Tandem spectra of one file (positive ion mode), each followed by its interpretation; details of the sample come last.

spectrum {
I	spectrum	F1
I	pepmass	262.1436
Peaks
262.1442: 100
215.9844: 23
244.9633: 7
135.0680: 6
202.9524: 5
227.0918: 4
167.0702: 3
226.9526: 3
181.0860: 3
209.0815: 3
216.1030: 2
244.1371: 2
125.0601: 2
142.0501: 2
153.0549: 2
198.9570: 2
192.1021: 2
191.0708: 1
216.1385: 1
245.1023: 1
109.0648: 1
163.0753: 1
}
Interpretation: Ion formula probably C15H20NO3+. This scan alone may not settle the call. Eluted at 109 s.

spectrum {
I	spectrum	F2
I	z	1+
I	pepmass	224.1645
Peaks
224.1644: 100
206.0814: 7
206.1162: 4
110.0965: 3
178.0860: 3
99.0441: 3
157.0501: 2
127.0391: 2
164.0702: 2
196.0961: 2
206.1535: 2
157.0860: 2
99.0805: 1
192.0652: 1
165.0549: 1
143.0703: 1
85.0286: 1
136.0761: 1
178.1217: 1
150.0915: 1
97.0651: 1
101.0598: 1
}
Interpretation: Ion formula probably C13H22NO2+. The call may need more than this one scan. Eluted at 112 s.

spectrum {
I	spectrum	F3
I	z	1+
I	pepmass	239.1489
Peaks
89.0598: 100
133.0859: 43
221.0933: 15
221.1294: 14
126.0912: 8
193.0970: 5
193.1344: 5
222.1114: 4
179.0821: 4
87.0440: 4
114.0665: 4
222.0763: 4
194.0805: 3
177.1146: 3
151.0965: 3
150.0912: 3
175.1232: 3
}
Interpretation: Fragments with one fitting formula: 133.0859 C6H13O3+, 126.0912 C7H12NO+, 89.0598 C4H9O2+. Possible markers: 133.0859 (polyethylene glycol unit), 89.0598 (polyethylene glycol unit). Ranked ion formulas (unconfirmed): C10H23O6+, score 0.35. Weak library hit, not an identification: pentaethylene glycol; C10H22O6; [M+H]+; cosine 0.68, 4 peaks. Eluted at 111 s.

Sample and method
Source given for the study: Ocean Environmental Samples
Acquired on: Q Exactive
This injection: method: Q Exactive LC-MS
Study: 220420 PlumesBlooms EnvMetabOrbi
Accession: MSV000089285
